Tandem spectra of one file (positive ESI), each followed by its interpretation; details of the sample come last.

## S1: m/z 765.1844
[118.0212, 55] [331.0996, 139](C12H20NaO9+) [335.9172, 123] [335.9560, 111](C7H5NaO14+•) [344.0890, 62] [371.0978, 54](C16H19O10+) [376.3334, 53] [463.1420, 1000](C17H28NaO13+) [511.0130, 54] [559.8531, 56] [597.5309, 67] [649.1381, 52] [746.2753, 102] [765.1851, 391](precursor)
What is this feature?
Ion C32H38NaO20+, likely [M+Na]+ of C32H38O20; structure open. Class: Flavonoids. RT = 3.9 min.
Chance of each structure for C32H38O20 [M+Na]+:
- Helicianeoide B, CC1OC(Oc2c(-c3ccc(O)c(O)c3)oc3cc(O)cc(O)c3c2=O)C(OC2OC(COC3OCC(O)C(O)C3O)C(O)C(O)C2O)C(O)C1O: 0.12
- CC1OC(OCC2OC(Oc3c(-c4ccc(O)c(O)c4)oc4cc(O)cc(O)c4c3=O)C(OC3OCC(O)(CO)C3O)C(O)C2O)C(O)C(O)C1O: 0.07
- CC1OC(OCC2OC(Oc3c(-c4ccc(O)c(O)c4)oc4cc(O)cc(O)c4c3=O)C(O)C(OC3OCC(O)(CO)C3O)C2O)C(O)C(O)C1O: 0.06
- CC1OC(Oc2c(-c3ccc(O)c(O)c3)oc3cc(O)cc(O)c3c2=O)C(OC2OC(CO)C(O)C(O)C2O)C(OC2OCC(O)C(O)C2O)C1O: 0.05
- none of these: 0.70

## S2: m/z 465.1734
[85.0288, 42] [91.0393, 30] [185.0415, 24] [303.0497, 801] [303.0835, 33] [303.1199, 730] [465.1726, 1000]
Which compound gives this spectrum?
Ion C21H30NaO10+, likely [M+Na]+ of C21H30O10; structure open. RT = 3.9 min

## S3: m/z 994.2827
[71.0499, 59](C4H7O+) [95.9979, 51] [125.0726, 52] [153.0461, 52] [213.0255, 64](C5H9O9+) [268.0826, 269](C12H14NO6+) [287.0548, 931](C15H11O6+) [331.9341, 61] [500.8957, 62] [554.1292, 1000](C27H24NO12+) [608.1826, 58](C24H34NO17+) [674.1417, 73](C23H32NO22+)
What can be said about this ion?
Best ion formula, uncertain: C44H52NO25+. RT = 4.0 min

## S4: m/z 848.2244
[73.0290, 46](C3H5O2+) [85.0290, 29] [97.0288, 29] [115.0391, 38] [124.0394, 27] [250.0709, 43](C12H12NO5+) [268.0813, 350](C12H14NO6+) [287.0548, 1000](C15H11O6+) [554.0436, 30] [554.1292, 629](C27H24NO12+)
Which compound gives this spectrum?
Ion C38H42NO21+, likely [M+H]+ of C38H41NO21; structure open. Class: Flavonoids. RT = 4.0 min.
Chance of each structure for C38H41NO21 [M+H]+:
- O=C(OCC1OC(Oc2cc(O)c3c(=O)c(OC4OC(CO)C(O)C(O)C4OC4OCC(O)C(O)C4O)c(-c4ccc(O)cc4)oc3c2)C(O)C(O)C1O)c1cccnc1 (in silico): 0.06
- O=C(OCC1OC(Oc2ccc(-c3oc4cc(O)cc(O)c4c(=O)c3OC3OC(CO)C(O)C(O)C3OC3OCC(O)C(O)C3O)cc2)C(O)C(O)C1O)c1cccnc1 (in silico): 0.04
- none of these: 0.90

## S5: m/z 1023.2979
[71.0498, 43](C4H7O+) [85.0289, 90](C4H5O2+) [97.0287, 29] [121.0286, 607](C7H5O2+) [127.0389, 24] [129.0546, 37] [139.0390, 131](C7H7O3+) [145.0493, 24] [265.0706, 205](C13H13O6+) [283.0811, 169](C13H15O7+) [287.0548, 1000](C15H11O6+) [329.0637, 21] [569.1291, 137](C28H25O13+)
What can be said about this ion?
Ion C46H55O26+, likely [M+H]+ of C46H54O26; structure open. Class: Flavonoids. RT = 4.2 min.
Chance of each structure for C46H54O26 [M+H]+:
- CC1OC(Oc2cc(O)c3c(=O)c(OC4OC(CO)C(O)C(O)C4O)c(-c4ccc(O)cc4)oc3c2)C(OC2OC(COC(=O)c3ccccc3)C(O)C(O)C2OC2OC(CO)C(O)C(O)C2O)C(O)C1O (in silico): 0.11
- CC1OC(Oc2cc(O)c3c(=O)c(OC4OC(CO)C(O)C(O)C4O)c(-c4ccc(O)cc4)oc3c2)C(OC2OC(COC(=O)c3ccccc3)C(O)C(O)C2O)C(O)C1OC1OC(CO)C(O)C(O)C1O (in silico): 0.04
- CC1OC(Oc2cc(O)c3c(=O)c(OC4OC(CO)C(O)C(O)C4O)c(-c4ccc(OC5OC(CO)C(O)C(O)C5O)cc4)oc3c2)C(OC2OC(COC(=O)c3ccccc3)C(O)C(O)C2O)C(O)C1O (in silico): 0.03
- none of these: 0.82

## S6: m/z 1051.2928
[82.9220, 54] [147.0440, 108](C9H7O2+) [163.0390, 1000](C9H7O3+) [181.0500, 63](C9H9O4+) [184.9654, 48] [287.0547, 574](C15H11O6+) [303.0499, 116](C15H11O7+) [307.0803, 79](C15H15O7+) [335.8821, 73] [335.9213, 86] [335.9564, 105] [611.1344, 102] [745.7038, 53] [746.2996, 69]
Best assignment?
Ion C47H55O27+, likely [M+H]+ of C47H54O27; structure open. Class: Flavonoids. RT = 4.2 min

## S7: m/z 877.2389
[85.0289, 60](C4H5O2+) [121.0285, 542](C7H5O2+) [139.0390, 123](C7H7O3+) [140.9394, 44] [160.0051, 44] [265.0707, 193](C13H13O6+) [283.0813, 212](C13H15O7+) [287.0545, 1000](C15H11O6+) [303.0510, 59](C15H11O7+) [335.9046, 54] [335.9398, 105] [536.4581, 47] [540.0506, 49] [569.1317, 87](C28H25O13+)
Identity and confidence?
Ion C40H45O22+, likely [M+H]+ of C40H44O22; structure open. Class: Flavonoids. RT = 4.3 min.
Chance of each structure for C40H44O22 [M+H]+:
- CC1OC(Oc2ccc(-c3oc4cc(OC5OC(CO)C(O)C(O)C5O)cc(O)c4c(=O)c3OC3OC(CO)C(OC(=O)c4ccc(O)cc4)C(O)C3O)cc2)C(O)C(O)C1O (in silico): 0.07
- CC1OC(Oc2cc(OC3OC(CO)C(O)C(O)C3O)cc3oc(-c4ccc(O)cc4)c(OC4OC(CO)C(OC(=O)c5ccc(O)cc5)C(O)C4O)c(=O)c23)C(O)C(O)C1O (in silico): 0.03
- none of these: 0.90

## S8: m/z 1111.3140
[85.0289, 21] [175.0388, 62](C10H7O3+) [207.0650, 1000](C11H11O4+) [303.0496, 343](C15H11O7+) [351.1073, 85](C17H19O8+) [369.1177, 107](C17H21O9+) [671.1570, 50]
Identity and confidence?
Ion C49H59O29+, likely [M+H]+ of C49H58O29; structure open. A better scan would help confirm this. RT = 4.4 min

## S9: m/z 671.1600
[122.1528, 23] [175.0390, 115](C10H7O3+) [207.0651, 1000](C11H11O4+) [239.9166, 23] [303.0498, 320](C15H11O7+) [310.8565, 23] [335.9120, 36] [335.9458, 48] [335.9797, 24] [351.1071, 81](C17H19O8+) [388.6849, 27] [424.9843, 25] [547.6627, 24]
What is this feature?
[M+H]+ of C32H30O16; a weak lead is COc1cc(C=CC(=O)OCC2OC(Oc3c(-c4ccc(O)c(O)c4)oc4cc(O)cc(O)c4c3=O)C(O)C(O)C2O)cc(OC)c1O or something close to it. Class: Flavonoids. RT = 4.4 min.
Chance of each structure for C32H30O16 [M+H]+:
- COc1cc(C=CC(=O)OCC2OC(Oc3c(-c4ccc(O)c(O)c4)oc4cc(O)cc(O)c4c3=O)C(O)C(O)C2O)cc(OC)c1O: 0.14
- COc1cc(C=CC(=O)OCC2OC(Oc3cc(O)c4c(=O)c(O)c(-c5ccc(O)c(O)c5)oc4c3)C(O)C(O)C2O)cc(OC)c1O (in silico): 0.07
- COc1cc(C=CC(=O)OCC2OC(Oc3cc4oc(-c5ccc(O)c(O)c5)cc(=O)c4c(O)c3O)C(O)C(O)C2O)cc(OC)c1O (in silico): 0.04
- none of these: 0.75

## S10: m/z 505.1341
[85.0289, 30] [115.8778, 26] [137.0598, 56](C8H9O2+) [140.1384, 27] [156.0374, 27] [280.1156, 29] [283.0597, 914](C16H11O5+) [296.2007, 31] [325.0702, 1000](C18H13O6+ (loss of C6H12O6)) [335.8982, 30] [335.9338, 65] [335.9701, 37] [343.0797, 181] [436.2494, 28]
What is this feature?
Ion C24H25O12+, likely [M+H]+ of C24H24O12; structure open. RT = 4.4 min.
Chance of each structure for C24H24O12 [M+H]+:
- O=C(O)CCc1cc(Oc2ccc3ccc(=O)oc3c2)c(OC2OC(CO)C(O)C(O)C2O)cc1O: 0.13
- none of these: 0.87

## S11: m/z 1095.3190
[85.0288, 45](C4H5O2+) [145.0282, 24] [175.0388, 58](C10H7O3+) [177.0545, 611](C10H9O3+) [207.0650, 1000](C11H11O4+) [287.0547, 358](C15H11O6+) [303.0495, 203](C15H11O7+) [321.0959, 64](C16H17O7+) [339.1071, 67](C16H19O8+) [351.1064, 77](C17H19O8+) [369.1176, 86](C17H21O9+) [641.1502, 32] [655.1679, 35]
What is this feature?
Ion C49H59O28+, likely [M+H]+ of C49H58O28; structure open. Class: Flavonoids. RT = 4.4 min

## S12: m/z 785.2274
[59.0776, 36] [202.7767, 44] [255.0647, 1000](C15H11O4+) [417.1165, 258](C21H21O9+) [430.0663, 47] [555.6032, 47]
Identity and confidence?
Best ion formula, uncertain: C38H41O18+. Class: Isoflavonoids. RT = 4.4 min

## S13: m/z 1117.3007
[234.9032, 26] [287.0549, 71](C15H11O6+) [309.0363, 81](C15H10NaO6+) [331.1009, 84](C12H20NaO9+) [391.1029, 38](C19H19O9+) [427.0534, 27] [451.8573, 27] [463.1420, 930](C17H28NaO13+) [477.1591, 30] [677.1472, 450](C32H30NaO15+) [717.2286, 26] [747.5884, 49] [749.1876, 168] [1117.2998, 1000](precursor)
Identity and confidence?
Best ion formula, uncertain: C49H58NaO28+. RT = 4.4 min.
Chance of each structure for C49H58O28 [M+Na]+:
- COc1cc(C=CC(=O)OCC2OC(Oc3cc(O)c4c(=O)c(OC5OC(COC6OC(C)C(O)C(O)C6O)C(OC6OC(CO)C(O)C(O)C6O)C(O)C5O)c(-c5ccc(O)cc5)oc4c3)C(O)C(O)C2O)ccc1O: 0.14
- COc1cc(C=CC(=O)OC2C(OC3C(Oc4cc(O)c5c(=O)c(OC6OC(COC7OC(C)C(O)C(O)C7O)C(O)C(O)C6O)c(-c6ccc(O)cc6)oc5c4)OC(CO)C(O)C3O)OC(CO)C(O)C2O)ccc1O: 0.04
- COc1cc(C=CC(=O)OC2C(Oc3cc(O)c4c(=O)c(OC5OC(COC6OC(C)C(O)C(O)C6O)C(OC6OC(CO)C(O)C(O)C6O)C(O)C5O)c(-c5ccc(O)cc5)oc4c3)OC(CO)C(O)C2O)ccc1O: 0.03
- COc1cc(C=CC(=O)OC2C(O)C(CO)OC(Oc3cc(O)c4c(=O)c(OC5OC(COC6OC(C)C(O)C(O)C6O)C(OC6OC(CO)C(O)C(O)C6O)C(O)C5O)c(-c5ccc(O)cc5)oc4c3)C2O)ccc1O: 0.03
- none of these: 0.76

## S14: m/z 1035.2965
[85.0289, 45](C4H5O2+) [147.0440, 1000](C9H7O2+) [165.0545, 63](C9H9O3+) [287.0548, 463](C15H11O6+) [291.0864, 96](C15H15O6+) [309.0965, 102](C15H17O7+) [595.1452, 44](C30H27O13+)
What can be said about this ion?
[M+H]+ of C47H54O26; a weak lead is CC1OC(OCC2OC(Oc3c(-c4ccc(O)cc4)oc4cc(O)cc(O)c4c3=O)C(OC(=O)C=Cc3ccc(O)cc3)C(OC3OCC(O)C(O)C3O)C2O)C(O)C(OC2OC(CO)C(O)C(O)C2O)C1O or something close to it. Class: Flavonoids. RT = 4.4 min.
Chance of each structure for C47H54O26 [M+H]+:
- CC1OC(OCC2OC(Oc3c(-c4ccc(O)cc4)oc4cc(O)cc(O)c4c3=O)C(OC(=O)C=Cc3ccc(O)cc3)C(OC3OCC(O)C(O)C3O)C2O)C(O)C(OC2OC(CO)C(O)C(O)C2O)C1O: 0.40
- CC1OC(OCC2OC(Oc3c(-c4ccc(O)cc4)oc4cc(O)cc(O)c4c3=O)C(OC(=O)C=Cc3ccc(O)cc3)C(OC3OC(CO)C(O)C(O)C3O)C2O)C(O)C(OC2OCC(O)C(O)C2O)C1O (in silico): 0.04
- none of these: 0.56

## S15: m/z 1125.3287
[85.0288, 40] [175.0388, 66](C10H7O3+) [207.0651, 1000](C11H11O4+) [303.0497, 332](C15H11O7+) [335.9415, 23] [351.1086, 82](C17H19O8+) [369.1183, 105](C17H21O9+) [671.1573, 70]
Which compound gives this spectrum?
Ion C50H61O29+, likely [M+H]+ of C50H60O29; structure open. Class: Flavonoids. RT = 4.5 min

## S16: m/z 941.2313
[82.9255, 81] [152.2001, 64] [309.0369, 195](C15H10NaO6+) [317.0841, 1000](C11H18NaO9+) [357.1298, 55](C18H22NaO6+) [361.0914, 91] [397.3337, 58] [519.9111, 60] [569.4742, 68] [603.1284, 285](C17H31O23+) [647.1370, 916] [670.4683, 80] [746.3289, 77] [941.2311, 930](precursor)
What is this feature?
Ion C42H46NaO23+, likely [M+Na]+ of C42H46O23; structure open. RT = 4.5 min

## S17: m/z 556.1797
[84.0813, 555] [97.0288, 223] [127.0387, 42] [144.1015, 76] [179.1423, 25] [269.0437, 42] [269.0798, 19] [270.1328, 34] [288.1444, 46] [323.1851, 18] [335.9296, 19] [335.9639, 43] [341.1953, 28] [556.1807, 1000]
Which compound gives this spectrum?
By mass alone: 97.0288 C5H5O2+, 84.0813 C5H10N+. Possible markers: 84.0813 (lysine or pipecolate immonium). RT = 4.7 min

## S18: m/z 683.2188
[85.0287, 120](C4H5O2+) [97.0287, 302](C5H5O2+) [103.0394, 163](C4H7O3+) [109.0288, 111](C6H5O2+) [127.0391, 1000](C6H7O3+) [145.0495, 220](C6H9O4+) [177.0548, 390](C10H9O3+) [219.0650, 126](C12H11O4+) [251.0910, 561](C13H15O5+) [285.0761, 57](C16H13O5+)
Best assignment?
Composition C31H39O17+; not identified further. A better scan would help confirm this. RT = 4.7 min

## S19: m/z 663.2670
[82.9219, 53] [156.0653, 169](C7H10NO3+) [208.0966, 412](C11H14NO3+) [255.1124, 203](C15H15N2O2+) [301.1180, 715](C16H17N2O4+) [303.0493, 80](C15H11O7+) [303.1342, 67](C16H19N2O4+) [327.1342, 84](C18H19N2O4+) [330.1218, 57] [331.1285, 542](C17H19N2O5+) [335.9484, 81] [335.9825, 62] [345.1445, 257](C18H21N2O5+) [363.1546, 1000](C18H23N2O6+)
What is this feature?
Best ion formula, uncertain: C34H39N4O10+. This ion alone may not settle the call. RT = 4.7 min

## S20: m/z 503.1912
[85.0289, 45](C4H5O2+) [127.0391, 21] [137.0597, 314](C8H9O2+) [161.0596, 52](C10H9O2+) [163.0753, 41](C10H11O2+) [175.0753, 208](C11H11O2+) [187.0752, 31] [199.0750, 55](C13H11O2+) [255.0649, 1000](C15H11O4+) [279.1004, 42] [291.1006, 66](C19H15O3+) [292.1093, 21] [311.1272, 150](C19H19O4+ (loss of C7H12O6)) [323.1273, 151](C20H19O4+ (loss of C6H12O6))
Annotation?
[M+H-H2O]+ of C26H32O11; a weak lead is Dehydrodiconiferyl alcohol 4-O-beta-D-glucopyranoside, COc1cc(C2Oc3c(OC)cc(C=CCO)cc3C2CO)ccc1OC1OC(CO)C(O)C(O)C1O or something close to it. RT = 4.8 min.
Chance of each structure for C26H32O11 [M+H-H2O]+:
- Dehydrodiconiferyl alcohol 4-O-beta-D-glucopyranoside, COc1cc(C2Oc3c(OC)cc(C=CCO)cc3C2CO)ccc1OC1OC(CO)C(O)C(O)C1O: 0.34
- none of these: 0.66

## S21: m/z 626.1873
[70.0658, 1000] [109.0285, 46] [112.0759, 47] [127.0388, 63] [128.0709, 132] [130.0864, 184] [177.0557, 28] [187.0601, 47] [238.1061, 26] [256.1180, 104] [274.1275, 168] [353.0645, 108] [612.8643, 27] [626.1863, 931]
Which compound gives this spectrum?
Candidate ion formulas, none certain: C31H32NO13+ (score 0.63, explains 82%). Under C31H32NO13+: fragments: 353.0645 C19H13O7+, 274.1275 C12H20NO6+, 256.1180 C12H18NO5+, 187.0601 C8H11O5+, 130.0864 C6H12NO2+, 128.0709 C6H10NO2+, 127.0388 C6H7O3+, 112.0759 C6H10NO+, 109.0285 C6H5O2+, 70.0658 C4H8N+. RT = 4.9 min

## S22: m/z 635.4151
[97.0653, 183](C6H9O+) [159.1169, 56](C12H15+) [175.1483, 88](C13H19+) [199.1482, 59](C15H19+) [201.1635, 53](C15H21+) [207.1739, 65](C14H23O+) [213.1641, 66](C16H21+) [231.1740, 89](C16H23O+) [379.2995, 78](C27H39O+) [397.3102, 214](C27H41O2+) [419.3298, 90] [437.3412, 145](C30H45O2+ (loss of C6H14O7)) [455.3512, 488](C30H47O3+ (loss of C6H12O6)) [473.3625, 1000](C30H49O4+ (loss of C6H10O5))
What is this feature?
Ion C36H59O9+, likely [M+H]+ of C36H58O9; structure open. Class: Prenol lipids. RT = 4.9 min

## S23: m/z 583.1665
[82.9158, 36] [85.0289, 140](C4H5O2+) [97.0288, 187](C5H5O2+) [103.0393, 135](C4H7O3+) [109.0287, 92](C6H5O2+) [127.0391, 1000](C6H7O3+) [145.0499, 202](C6H9O4+) [151.0389, 305](C8H7O3+) [153.0542, 50](C8H9O3+) [169.0496, 34] [271.0803, 43](C12H15O7+) [335.9394, 35] [335.9733, 72] [336.0073, 57]
Identity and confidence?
Best ion formula, uncertain: C26H31O15+. RT = 4.9 min

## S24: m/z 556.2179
[84.0814, 101](C5H10N+) [137.0595, 20] [144.1018, 38] [269.0806, 1000](C16H13O4+) [270.1331, 28] [288.1443, 121](C13H22NO6+) [556.2172, 605](precursor)
Which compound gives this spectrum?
[M+H]+ of C29H33NO10; a weak lead is COc1ccc(-c2coc3cc(OC4OC(COC(=O)CC5CCNCC5)C(O)C(O)C4O)ccc3c2=O)cc1 or something close to it. Class: Isoflavonoids. RT = 5.0 min.
Chance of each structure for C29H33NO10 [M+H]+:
- COc1ccc(-c2coc3cc(OC4OC(COC(=O)CC5CCNCC5)C(O)C(O)C4O)ccc3c2=O)cc1: 0.55
- none of these: 0.45

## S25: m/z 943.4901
[97.0652, 280](C6H9O+) [173.1323, 151](C13H17+) [175.1483, 169](C13H19+) [189.1637, 182](C14H21+) [205.1588, 174](C14H21O+) [207.1744, 163](C14H23O+) [213.1632, 160](C16H21+) [231.1738, 183](C16H23O+) [379.2990, 282](C27H39O+) [419.3307, 370](C30H43O+) [437.3413, 1000](C30H45O2+) [455.3520, 911](C30H47O3+) [473.3624, 550](C30H49O4+) [649.3960, 149](C36H57O10+)
What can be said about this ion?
[M+H]+ of C47H74O19; a weak lead is CC1(C)CC2C3=CCC4C5(C)CCC(OC6OC(C(=O)O)C(O)C(O)C6OC6OCC(O)C(O)C6O)C(C)(CO)C5CCC4(C)C3(C)CCC2(C)C(=O)C1OC1OC(CO)C(O)C(O)C1O or something close to it. RT = 5.0 min

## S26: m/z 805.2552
[85.0290, 129](C4H5O2+) [97.0288, 235](C5H5O2+) [103.0393, 169](C4H7O3+) [109.0286, 139](C6H5O2+) [127.0390, 1000](C6H7O3+) [145.0285, 64](C9H5O2+) [145.0495, 232](C6H9O4+) [161.0598, 63](C10H9O2+) [177.0546, 851](C10H9O3+) [179.0701, 73](C10H11O3+) [201.0545, 86](C12H9O3+) [261.0757, 84](C14H13O5+) [325.1065, 139](C19H17O5+) [355.1184, 88](C20H19O6+)
Which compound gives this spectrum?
Best ion formula, uncertain: C38H45O19+. RT = 5.1 min

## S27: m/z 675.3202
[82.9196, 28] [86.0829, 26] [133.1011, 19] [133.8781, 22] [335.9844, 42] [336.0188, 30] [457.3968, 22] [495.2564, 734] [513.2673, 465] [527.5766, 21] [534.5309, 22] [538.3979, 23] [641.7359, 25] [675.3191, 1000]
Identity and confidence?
Losses from the precursor: C6H10O5 to 513.2673, C6H12O6 to 495.2564. RT = 5.1 min

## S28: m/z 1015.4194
[209.0919, 285](C10H13N2O3+) [342.1444, 235](C18H20N3O4+) [356.1600, 284](C19H22N3O4+) [477.2131, 180] [505.2077, 368] [741.2881, 260] [840.3558, 271] [843.3320, 178] [868.3505, 542] [871.3289, 202] [888.3578, 226] [970.3978, 226](C52H56N7O12+ (loss of CH3NO)) [987.4222, 466](C52H59N8O12+ (loss of CO)) [1015.4186, 1000](precursor)
Annotation?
Best ion formula, uncertain: C53H59N8O13+. RT = 5.2 min

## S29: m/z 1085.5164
[85.0288, 164](C4H5O2+) [145.0496, 1000](C6H9O4+) [187.1482, 163](C14H19+) [189.1633, 207](C14H21+) [201.1633, 215](C15H21+) [203.1799, 161](C15H23+) [205.1588, 177](C14H21O+) [233.1540, 129](C15H21O2+) [247.1685, 186](C16H23O2+) [395.2946, 217](C27H39O2+) [407.3302, 292](C29H43O+) [423.3254, 303](C29H43O2+) [435.3253, 740](C30H43O2+) [453.3357, 565](C30H45O3+)
Identity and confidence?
Best ion formula, uncertain: C53H81O23+. RT = 5.2 min

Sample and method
Organism or sample type: Trifolium repens
MS platform: Orbitrap Fusion
Setting: botanical garden, adult live plants
Title: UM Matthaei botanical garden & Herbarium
